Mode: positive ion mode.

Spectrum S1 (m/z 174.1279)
m_z:53.0426, i:3
m_z:88.0222, i:19
m_z:118.0649, i:6, assignment:C8H8N+ (C4H8 lost)
m_z:119.0786, i:3
m_z:132.0810, i:21, assignment:C9H10N+ (C3H6 lost)
m_z:132.1304, i:4
m_z:158.0957, i:6, assignment:C11H12N+ (CH4 lost)
m_z:159.1045, i:10, assignment:C11H13N+•
m_z:167.0549, i:4
m_z:174.1277, i:100, assignment:C12H16N+ (precursor)
Annotation?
Likely formula C12H15N ([M+H]+, ion C12H16N+). A better scan would help confirm this. Observed at 10 s.
Possible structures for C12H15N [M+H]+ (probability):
- 2,2,4-Trimethyl-1,2-dihydroquinoline, CC1=CC(C)(C)Nc2ccccc21 44%
- N,N-dimethyl-5,8-dihydronaphthalen-1-amine, CN(C)c1cccc2c1CC=CC2 8%
- 6-(3-methylphenyl)-2,3,4,5-tetrahydropyridine, Cc1cccc(C2=NCCCC2)c1 3%
- none of these 45%

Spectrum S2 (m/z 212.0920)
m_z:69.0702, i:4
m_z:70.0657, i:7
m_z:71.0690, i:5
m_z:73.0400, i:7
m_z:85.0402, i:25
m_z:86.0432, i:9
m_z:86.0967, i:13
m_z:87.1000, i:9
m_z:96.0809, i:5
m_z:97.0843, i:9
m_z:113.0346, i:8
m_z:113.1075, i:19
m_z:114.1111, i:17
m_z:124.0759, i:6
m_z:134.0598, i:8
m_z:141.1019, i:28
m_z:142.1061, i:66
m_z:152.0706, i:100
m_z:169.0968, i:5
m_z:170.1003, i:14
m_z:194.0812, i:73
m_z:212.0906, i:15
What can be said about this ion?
Tentative composition C10H14NO4+. Observed at 35 s.

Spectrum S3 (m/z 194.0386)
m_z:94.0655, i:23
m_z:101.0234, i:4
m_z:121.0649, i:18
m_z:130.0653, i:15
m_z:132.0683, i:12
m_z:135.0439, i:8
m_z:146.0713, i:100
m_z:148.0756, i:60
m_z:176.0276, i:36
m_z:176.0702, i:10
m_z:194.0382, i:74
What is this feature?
Losses from the precursor: H2O to 176.0276. Low-mass fragments fit 146.0713 C8H8N3+, 130.0653 C9H8N+, 121.0649 C8H9O+, 94.0655 C6H8N+. No confident formula. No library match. Observed at 169 s.

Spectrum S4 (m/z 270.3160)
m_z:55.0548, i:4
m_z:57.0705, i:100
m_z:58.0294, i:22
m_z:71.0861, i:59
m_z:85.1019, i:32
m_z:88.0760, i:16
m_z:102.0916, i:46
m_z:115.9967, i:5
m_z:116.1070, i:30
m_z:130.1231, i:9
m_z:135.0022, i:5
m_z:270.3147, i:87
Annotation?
No confident formula. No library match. Observed at 374 s.

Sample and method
Organism: Bacillus subtilis
MS platform: Q Exactive HF
Preparation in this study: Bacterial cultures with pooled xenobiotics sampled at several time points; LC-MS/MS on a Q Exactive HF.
This injection: time: time point 8; method: Q Exactive HF
Project: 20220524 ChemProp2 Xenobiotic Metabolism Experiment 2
